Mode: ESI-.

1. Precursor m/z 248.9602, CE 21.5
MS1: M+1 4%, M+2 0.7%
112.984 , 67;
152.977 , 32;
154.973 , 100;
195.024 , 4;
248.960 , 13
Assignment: Likely inorganic or metal-containing ion. Observed at 35.5 min.

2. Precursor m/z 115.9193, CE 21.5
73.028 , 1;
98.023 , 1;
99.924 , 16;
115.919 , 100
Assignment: Likely inorganic or metal-containing ion. Observed at 35.5 min.

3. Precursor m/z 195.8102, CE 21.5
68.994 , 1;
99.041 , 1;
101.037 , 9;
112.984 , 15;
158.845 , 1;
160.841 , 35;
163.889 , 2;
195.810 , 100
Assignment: Likely inorganic or metal-containing ion. Observed at 35.5 min.

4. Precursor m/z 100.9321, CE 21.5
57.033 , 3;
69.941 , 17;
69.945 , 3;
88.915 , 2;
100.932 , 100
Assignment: Likely inorganic or metal-containing ion. Observed at 35.5 min.

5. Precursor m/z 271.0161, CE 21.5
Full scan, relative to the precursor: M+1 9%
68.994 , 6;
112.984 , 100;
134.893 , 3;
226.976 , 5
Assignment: Likely inorganic or metal-containing ion. Observed at 35.5 min.

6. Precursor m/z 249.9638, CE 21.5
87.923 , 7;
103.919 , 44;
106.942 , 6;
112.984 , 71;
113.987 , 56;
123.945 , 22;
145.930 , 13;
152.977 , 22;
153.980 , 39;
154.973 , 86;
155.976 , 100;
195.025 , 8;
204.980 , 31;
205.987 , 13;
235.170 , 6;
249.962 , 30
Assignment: Likely inorganic or metal-containing ion. The spectrum may be mixed. Observed at 35.5 min.

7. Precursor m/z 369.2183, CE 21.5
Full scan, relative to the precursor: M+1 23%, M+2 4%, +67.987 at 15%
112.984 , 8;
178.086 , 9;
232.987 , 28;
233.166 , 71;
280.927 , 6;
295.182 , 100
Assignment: Tentative formulas, best first: C22H29N2O3- (57% of fragment height). The first would be C22H30N2O3 as [M-H]-. Under C22H29N2O3-: peaks explained: 295.182 C19H23N2O-, 233.166 C14H21N2O-. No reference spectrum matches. Observed at 35.5 min.

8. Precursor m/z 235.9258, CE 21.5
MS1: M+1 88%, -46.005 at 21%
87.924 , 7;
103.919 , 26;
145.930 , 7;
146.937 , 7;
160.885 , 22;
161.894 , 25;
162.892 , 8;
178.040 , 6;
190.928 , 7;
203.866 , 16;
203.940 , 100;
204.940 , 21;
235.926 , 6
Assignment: Likely inorganic or metal-containing ion. Observed at 35.5 min.

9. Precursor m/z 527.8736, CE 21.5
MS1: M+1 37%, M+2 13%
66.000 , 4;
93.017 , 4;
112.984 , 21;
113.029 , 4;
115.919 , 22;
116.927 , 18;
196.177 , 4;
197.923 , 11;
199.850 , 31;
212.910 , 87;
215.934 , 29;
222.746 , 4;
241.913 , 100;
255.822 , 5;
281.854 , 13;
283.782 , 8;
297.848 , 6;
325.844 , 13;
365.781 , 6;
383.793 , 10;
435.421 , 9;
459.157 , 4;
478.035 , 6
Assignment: Likely inorganic or metal-containing ion. Observed at 35.5 min.

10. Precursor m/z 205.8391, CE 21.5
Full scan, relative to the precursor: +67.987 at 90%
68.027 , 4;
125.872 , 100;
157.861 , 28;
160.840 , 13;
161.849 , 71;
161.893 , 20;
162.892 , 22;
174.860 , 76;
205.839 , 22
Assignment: Likely inorganic or metal-containing ion. Observed at 35.5 min.

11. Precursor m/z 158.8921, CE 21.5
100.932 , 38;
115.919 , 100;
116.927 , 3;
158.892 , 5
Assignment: Likely inorganic or metal-containing ion. The spectrum may be mixed. Observed at 35.6 min.

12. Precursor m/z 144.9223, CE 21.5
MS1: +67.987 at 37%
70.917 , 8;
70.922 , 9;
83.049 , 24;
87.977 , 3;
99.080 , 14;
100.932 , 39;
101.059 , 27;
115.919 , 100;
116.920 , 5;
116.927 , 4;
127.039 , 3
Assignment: Likely inorganic or metal-containing ion. Observed at 35.6 min.

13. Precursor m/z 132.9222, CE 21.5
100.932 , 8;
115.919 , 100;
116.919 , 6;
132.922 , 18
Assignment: Likely inorganic or metal-containing ion. This scan alone may not settle the call. Observed at 35.6 min.

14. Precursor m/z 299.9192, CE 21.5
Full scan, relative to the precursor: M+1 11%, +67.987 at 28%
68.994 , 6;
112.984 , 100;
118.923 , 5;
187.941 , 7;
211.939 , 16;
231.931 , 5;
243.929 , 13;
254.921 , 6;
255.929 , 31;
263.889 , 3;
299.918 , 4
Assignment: Likely inorganic or metal-containing ion. Observed at 35.6 min.

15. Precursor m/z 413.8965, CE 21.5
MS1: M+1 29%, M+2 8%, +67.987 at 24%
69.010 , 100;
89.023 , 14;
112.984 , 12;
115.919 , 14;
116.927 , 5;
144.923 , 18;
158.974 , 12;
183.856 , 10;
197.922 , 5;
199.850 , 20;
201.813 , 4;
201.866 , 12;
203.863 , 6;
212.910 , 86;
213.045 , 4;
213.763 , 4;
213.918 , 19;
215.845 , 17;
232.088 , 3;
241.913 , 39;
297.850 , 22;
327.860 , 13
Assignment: Likely inorganic or metal-containing ion. Observed at 35.6 min.

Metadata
Source: Solanum lycopersicum
Acquired on: Thermo Q Exactive Plus Orbitrap
Sample metadata: extract: isopropanol/chloroform/methanol lipid extraction; method: C30 reversed phase, negative mode; treatment: hypoxia (48 h waterlogging); material: roots; strain: Moneymaker; chromatography: Reversed phase; Thermo Accucore C30 (150 x 2.1mm,2.6um)
Dataset: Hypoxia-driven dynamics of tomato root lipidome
